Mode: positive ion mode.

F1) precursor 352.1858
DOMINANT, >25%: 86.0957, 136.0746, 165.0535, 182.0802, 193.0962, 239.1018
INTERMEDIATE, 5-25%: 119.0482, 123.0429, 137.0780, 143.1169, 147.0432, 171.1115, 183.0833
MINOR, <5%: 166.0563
Tentatively Leu-Gly-Tyr, CC(C)CC(N)C(=O)NCC(=O)NC(Cc1ccc(O)cc1)C(=O)O or a related isomer (C17H25N3O5, [M+H]+). Observed at 147 s.
Structure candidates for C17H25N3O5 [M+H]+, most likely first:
Leu-Gly-Tyr, CC(C)CC(N)C(=O)NCC(=O)NC(Cc1ccc(O)cc1)C(=O)O, p=0.51
Ile-Gly-Tyr, CCC(C)C(N)C(=O)NCC(=O)NC(Cc1ccc(O)cc1)C(=O)O, p=0.07
Gly-Leu-Tyr, CC(C)CC(NC(=O)CN)C(=O)NC(Cc1ccc(O)cc1)C(=O)O, p=0.04
other, p=0.38
Fragment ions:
m/z 86.0957 C5H12N+
m/z 119.0482 C8H7O+
m/z 123.0429 C7H7O2+
m/z 136.0746 C8H10NO+
m/z 143.1169 C7H15N2O+
m/z 147.0432 C9H7O2+
m/z 165.0535 C9H9O3+
m/z 171.1115 C8H15N2O2+
m/z 182.0802 C9H12NO3+
m/z 193.0962 C10H13N2O2+
m/z 239.1018 C11H15N2O4+

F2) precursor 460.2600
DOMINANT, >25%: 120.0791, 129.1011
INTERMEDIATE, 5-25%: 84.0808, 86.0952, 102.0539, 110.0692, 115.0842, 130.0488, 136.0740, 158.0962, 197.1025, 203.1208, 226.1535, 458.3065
Small ions: 158.0962 C11H12N+, 130.0488 C5H8NO3+, 102.0539 C4H8NO2+, 86.0952 C5H12N+, 84.0808 C5H10N+. Tentative formulas, best first: C28H34N3O3+ (82% of fragment height). Observed at 148 s.

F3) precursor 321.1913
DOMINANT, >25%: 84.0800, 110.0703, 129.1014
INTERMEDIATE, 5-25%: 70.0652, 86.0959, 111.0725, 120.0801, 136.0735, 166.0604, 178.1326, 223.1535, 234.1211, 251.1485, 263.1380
Small ions: 86.0959 C5H12N+, 84.0800 C5H10N+, 70.0652 C4H8N+. Tentative formulas, best first: C16H25N4O3+ (93% of fragment height). Observed at 149 s.

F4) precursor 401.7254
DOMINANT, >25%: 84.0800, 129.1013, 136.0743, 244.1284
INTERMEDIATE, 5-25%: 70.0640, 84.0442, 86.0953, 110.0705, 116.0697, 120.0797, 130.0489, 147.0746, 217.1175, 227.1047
Small ions: 147.0746 C5H11N2O3+, 130.0489 C5H8NO3+, 116.0697 C5H10NO2+, 86.0953 C5H12N+, 84.0800 C5H10N+, 84.0442 C4H6NO+, 70.0640 C4H8N+. Observed at 150 s.

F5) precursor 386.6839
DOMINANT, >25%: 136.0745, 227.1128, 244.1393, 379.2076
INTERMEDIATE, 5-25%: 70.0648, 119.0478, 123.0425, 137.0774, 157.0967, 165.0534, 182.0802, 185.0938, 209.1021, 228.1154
Small ions: 70.0648 C4H8N+. Observed at 150 s.

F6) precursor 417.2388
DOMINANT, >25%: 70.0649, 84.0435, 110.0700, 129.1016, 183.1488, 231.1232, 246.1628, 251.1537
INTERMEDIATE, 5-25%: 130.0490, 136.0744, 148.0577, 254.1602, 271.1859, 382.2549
Small ions: 130.0490 C5H8NO3+, 110.0700 C5H8N3+, 84.0435 C4H6NO+, 70.0649 C4H8N+. Observed at 151 s.

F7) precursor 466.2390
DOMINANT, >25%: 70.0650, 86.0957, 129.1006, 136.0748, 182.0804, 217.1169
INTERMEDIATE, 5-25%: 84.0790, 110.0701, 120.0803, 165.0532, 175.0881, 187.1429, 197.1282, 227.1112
Small ions: 110.0701 C5H8N3+, 86.0957 C5H12N+, 70.0650 C4H8N+. Observed at 151 s.

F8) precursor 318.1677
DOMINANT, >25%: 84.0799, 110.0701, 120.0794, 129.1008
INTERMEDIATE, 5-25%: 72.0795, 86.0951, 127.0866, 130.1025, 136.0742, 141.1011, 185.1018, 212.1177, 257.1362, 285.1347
Small ions: 127.0866 C6H11N2O+, 110.0701 C5H8N3+, 86.0951 C5H12N+, 84.0799 C5H10N+, 72.0795 C4H10N+. Observed at 151 s.

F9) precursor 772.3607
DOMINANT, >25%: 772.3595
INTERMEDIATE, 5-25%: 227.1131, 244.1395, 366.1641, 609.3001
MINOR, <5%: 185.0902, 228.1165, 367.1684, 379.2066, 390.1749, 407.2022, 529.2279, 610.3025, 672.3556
Ion C35H50N9O11+, likely [M+H]+ of C35H49N9O11; structure open. Observed at 153 s.
Structure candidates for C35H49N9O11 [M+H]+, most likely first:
N=C(N)NCCCC(NC(=O)C(N)CO)C(=O)NC(Cc1ccc(O)cc1)C(=O)N1CCCC1C(=O)NC(CO)C(=O)NC(Cc1ccc(O)cc1)C(=O)O (in silico), p=0.22
other, p=0.78
Fragment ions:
m/z 185.0902 C8H13N2O3+
m/z 227.1131 C9H15N4O3+
m/z 244.1395 C9H18N5O3+
m/z 772.3595 precursor

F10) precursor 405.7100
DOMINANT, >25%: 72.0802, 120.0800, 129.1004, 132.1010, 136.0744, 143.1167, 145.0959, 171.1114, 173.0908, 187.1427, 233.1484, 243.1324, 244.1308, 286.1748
Small ions: 145.0959 C6H13N2O2+, 72.0802 C4H10N+. Observed at 153 s.

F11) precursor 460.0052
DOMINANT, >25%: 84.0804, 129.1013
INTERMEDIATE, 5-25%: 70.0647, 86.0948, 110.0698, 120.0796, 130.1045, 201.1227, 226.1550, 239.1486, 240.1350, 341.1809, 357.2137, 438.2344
Small ions: 86.0948 C5H12N+, 84.0804 C5H10N+, 70.0647 C4H8N+. Tentative formulas, best first: C15H21BrClKN3O4+ (66% of fragment height). Observed at 154 s.

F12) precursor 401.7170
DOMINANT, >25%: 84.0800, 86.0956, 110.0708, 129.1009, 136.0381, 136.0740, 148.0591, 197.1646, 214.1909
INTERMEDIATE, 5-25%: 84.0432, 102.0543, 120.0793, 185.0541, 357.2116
Small ions: 102.0543 C4H8NO2+, 86.0956 C5H12N+, 84.0800 C5H10N+. Observed at 156 s.

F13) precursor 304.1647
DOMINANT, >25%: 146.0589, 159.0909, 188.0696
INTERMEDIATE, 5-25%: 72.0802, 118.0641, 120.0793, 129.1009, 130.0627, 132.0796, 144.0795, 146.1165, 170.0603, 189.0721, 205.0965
Tentatively Val-trp, CC(C)C(N)C(=O)NC(Cc1c[nH]c2ccccc12)C(=O)O or a related isomer (C16H21N3O3, [M+H]+). Observed at 156 s.
Structure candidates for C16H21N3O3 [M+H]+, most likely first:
Val-trp, CC(C)C(N)C(=O)NC(Cc1c[nH]c2ccccc12)C(=O)O, p=0.62
2-(2-aminopentanoylamino)-3-(1H-indol-3-yl)propanoic acid, CCCC(N)C(=O)NC(Cc1c[nH]c2ccccc12)C(=O)O, p=0.07
tryptophylvaline, CC(C)C(NC(=O)C(N)Cc1c[nH]c2ccccc12)C(=O)O, p=0.04
other, p=0.27
Fragment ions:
m/z 72.0802 C4H10N+
m/z 118.0641 C8H8N+
m/z 132.0796 C9H10N+
m/z 144.0795 C10H10N+
m/z 146.0589 C9H8NO+
m/z 146.1165 C7H16NO2+
m/z 159.0909 C10H11N2+
m/z 188.0696 C11H10NO2+
m/z 205.0965 C11H13N2O2+ (loss of C5H9NO)

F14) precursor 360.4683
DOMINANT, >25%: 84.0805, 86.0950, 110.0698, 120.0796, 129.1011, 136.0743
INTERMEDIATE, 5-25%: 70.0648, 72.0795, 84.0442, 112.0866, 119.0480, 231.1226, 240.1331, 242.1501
Small ions: 86.0950 C5H12N+, 84.0805 C5H10N+, 84.0442 C4H6NO+, 72.0795 C4H10N+, 70.0648 C4H8N+. Observed at 156 s.

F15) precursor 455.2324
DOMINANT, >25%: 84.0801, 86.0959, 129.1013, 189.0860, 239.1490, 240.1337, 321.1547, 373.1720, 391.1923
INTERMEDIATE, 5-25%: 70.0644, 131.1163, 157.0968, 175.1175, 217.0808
Small ions: 86.0959 C5H12N+, 84.0801 C5H10N+, 70.0644 C4H8N+. Observed at 157 s.

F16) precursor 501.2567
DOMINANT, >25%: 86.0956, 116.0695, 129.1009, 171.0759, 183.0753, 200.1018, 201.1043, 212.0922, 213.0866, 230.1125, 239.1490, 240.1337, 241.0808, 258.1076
Small ions: 116.0695 C5H10NO2+, 86.0956 C5H12N+. Observed at 157 s.

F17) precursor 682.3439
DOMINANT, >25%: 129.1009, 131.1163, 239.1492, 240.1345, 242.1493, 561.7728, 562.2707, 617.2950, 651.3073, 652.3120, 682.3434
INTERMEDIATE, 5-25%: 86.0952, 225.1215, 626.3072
Small ions: 86.0952 C5H12N+. Observed at 157 s.

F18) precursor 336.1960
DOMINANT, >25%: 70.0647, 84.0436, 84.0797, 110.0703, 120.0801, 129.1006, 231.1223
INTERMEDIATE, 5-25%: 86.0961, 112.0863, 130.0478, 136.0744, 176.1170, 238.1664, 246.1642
Small ions: 86.0961 C5H12N+, 84.0797 C5H10N+, 84.0436 C4H6NO+, 70.0647 C4H8N+. Observed at 158 s.

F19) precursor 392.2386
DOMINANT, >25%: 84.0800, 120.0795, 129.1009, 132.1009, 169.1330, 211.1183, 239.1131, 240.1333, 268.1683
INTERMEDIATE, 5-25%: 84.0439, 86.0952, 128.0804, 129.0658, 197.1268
Small ions: 86.0952 C5H12N+, 84.0800 C5H10N+, 84.0439 C4H6NO+. Observed at 159 s.

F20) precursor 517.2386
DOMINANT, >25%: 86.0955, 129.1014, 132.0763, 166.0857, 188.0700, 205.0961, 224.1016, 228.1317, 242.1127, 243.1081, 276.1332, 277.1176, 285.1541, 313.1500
Ion C24H33N6O7+, likely [M+H]+ of C24H32N6O7; structure open. This scan alone may not settle the call. Observed at 159 s.
Structure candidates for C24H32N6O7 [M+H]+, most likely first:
CC(NC(=O)CNC(=O)C(CO)NC(=O)C1CCCN1)C(=O)NC(Cc1c[nH]c2ccccc12)C(=O)O (in silico), p=0.21
other, p=0.79
Fragment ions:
m/z 86.0955 C5H12N+
m/z 132.0763 C4H10N3O2+
m/z 166.0857 C9H12NO2+
m/z 188.0700 C11H10NO2+
m/z 205.0961 C11H13N2O2+
m/z 224.1016 C10H14N3O3+
m/z 242.1127 C10H16N3O4+
m/z 243.1081 C9H15N4O4+
m/z 276.1332 C14H18N3O3+
m/z 285.1541 C12H21N4O4+
m/z 313.1500 C13H21N4O5+

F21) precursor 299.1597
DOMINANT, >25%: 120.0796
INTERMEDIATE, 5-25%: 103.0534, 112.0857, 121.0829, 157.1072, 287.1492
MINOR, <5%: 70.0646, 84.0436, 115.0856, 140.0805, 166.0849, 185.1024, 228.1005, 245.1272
Small ions: 112.0857 C5H10N3+, 103.0534 C8H7+. Tentative formulas, best first: C14H23N2O5+ (66% of fragment height). Observed at 160 s.

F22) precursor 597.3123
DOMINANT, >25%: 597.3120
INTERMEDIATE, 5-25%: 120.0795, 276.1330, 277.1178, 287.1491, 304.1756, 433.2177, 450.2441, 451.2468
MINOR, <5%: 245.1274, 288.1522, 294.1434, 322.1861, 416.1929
Ion C29H41N8O6+, likely [M+H]+ of C29H40N8O6; structure open. Class: Polypeptides. This scan alone may not settle the call. Observed at 160 s.
Structure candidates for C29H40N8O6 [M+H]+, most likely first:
N=C(N)NCCCC(NC(=O)C(N)Cc1ccccc1)C(=O)NC(CCC(N)=O)C(=O)NC(Cc1ccccc1)C(=O)O (in silico), p=0.19
other, p=0.81
Fragment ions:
m/z 245.1274 C14H17N2O2+
m/z 276.1330 C14H18N3O3+
m/z 322.1861 C15H24N5O3+
m/z 597.3120 precursor

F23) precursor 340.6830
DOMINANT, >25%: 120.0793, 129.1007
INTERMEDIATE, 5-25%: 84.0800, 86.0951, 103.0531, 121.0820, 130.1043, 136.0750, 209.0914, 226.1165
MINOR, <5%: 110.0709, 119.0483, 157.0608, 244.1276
Small ions: 103.0531 C8H7+, 86.0951 C5H12N+, 84.0800 C5H10N+. Observed at 161 s.

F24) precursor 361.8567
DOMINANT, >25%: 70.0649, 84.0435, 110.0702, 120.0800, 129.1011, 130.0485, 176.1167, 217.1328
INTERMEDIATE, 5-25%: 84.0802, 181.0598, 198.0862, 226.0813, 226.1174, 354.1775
Small ions: 130.0485 C5H8NO3+, 84.0802 C5H10N+, 84.0435 C4H6NO+, 70.0649 C4H8N+. Observed at 161 s.

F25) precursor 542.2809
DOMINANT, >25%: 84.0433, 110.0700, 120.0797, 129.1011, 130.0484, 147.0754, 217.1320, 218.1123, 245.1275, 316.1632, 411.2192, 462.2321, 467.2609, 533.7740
Ion C24H40N5O9+, likely [M+H]+ of C24H39N5O9; structure open. This scan alone may not settle the call. Observed at 162 s.
Structure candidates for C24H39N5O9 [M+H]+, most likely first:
CC(C)CC(NC(=O)C(CCC(=O)O)NC(=O)C1CCCN1C(=O)C1CCCN1C(=O)C(N)CO)C(=O)O (in silico), p=0.09
CCC(C)C(NC(=O)C(CCC(=O)O)NC(=O)C1CCCN1C(=O)C1CCCN1C(=O)C(N)CO)C(=O)O (in silico), p=0.06
other, p=0.85
Fragment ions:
m/z 84.0433 C4H6NO+
m/z 110.0700 C5H8N3+
m/z 130.0484 C5H8NO3+
m/z 147.0754 C5H11N2O3+
m/z 217.1320 C13H17N2O+
m/z 218.1123 C8H16N3O4+
m/z 245.1275 C14H17N2O2+
m/z 316.1632 C17H22N3O3+
m/z 462.2321 C22H32N5O6+ (loss of C2H8O3)
m/z 467.2609 C23H37N3O7+•

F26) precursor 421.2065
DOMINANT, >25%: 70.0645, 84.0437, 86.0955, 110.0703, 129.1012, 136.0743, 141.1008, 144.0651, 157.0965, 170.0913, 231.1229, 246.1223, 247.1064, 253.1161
Tentative composition C20H29N4O6+. This scan alone may not settle the call. Observed at 162 s.
Structure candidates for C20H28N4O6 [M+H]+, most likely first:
CC(N)C(=O)N1CCCC1C(=O)NC(CO)C(=O)NC(Cc1ccccc1)C(=O)O (in silico), p=0.14
other, p=0.86
Fragment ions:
m/z 70.0645 C4H8N+
m/z 84.0437 C4H6NO+
m/z 86.0955 C5H12N+
m/z 110.0703 C5H8N3+
m/z 136.0743 C8H10NO+
m/z 141.1008 C7H13N2O+
m/z 144.0651 C6H10NO3+
m/z 157.0965 C7H13N2O2+
m/z 170.0913 C7H12N3O2+
m/z 246.1223 C13H16N3O2+
m/z 247.1064 C13H15N2O3+
m/z 253.1161 C12H17N2O4+

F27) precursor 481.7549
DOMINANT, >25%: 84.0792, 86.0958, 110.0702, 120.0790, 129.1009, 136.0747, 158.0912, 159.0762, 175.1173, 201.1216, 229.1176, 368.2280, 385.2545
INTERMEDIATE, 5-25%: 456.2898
Small ions: 86.0958 C5H12N+, 84.0792 C5H10N+. Observed at 162 s.

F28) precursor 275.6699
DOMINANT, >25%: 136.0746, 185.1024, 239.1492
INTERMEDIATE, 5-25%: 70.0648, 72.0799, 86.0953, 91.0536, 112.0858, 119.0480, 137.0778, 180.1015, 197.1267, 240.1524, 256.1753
Small ions: 72.0799 C4H10N+, 70.0648 C4H8N+. Observed at 163 s.

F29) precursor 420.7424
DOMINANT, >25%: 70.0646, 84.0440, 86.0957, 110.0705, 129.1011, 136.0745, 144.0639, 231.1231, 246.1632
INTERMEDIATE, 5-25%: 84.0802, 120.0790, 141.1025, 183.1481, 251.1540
Small ions: 141.1025 C7H13N2O+, 86.0957 C5H12N+, 84.0802 C5H10N+, 84.0440 C4H6NO+, 70.0646 C4H8N+. Observed at 163 s.

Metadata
Source: Mus musculus
Acquired on: impact
Preparation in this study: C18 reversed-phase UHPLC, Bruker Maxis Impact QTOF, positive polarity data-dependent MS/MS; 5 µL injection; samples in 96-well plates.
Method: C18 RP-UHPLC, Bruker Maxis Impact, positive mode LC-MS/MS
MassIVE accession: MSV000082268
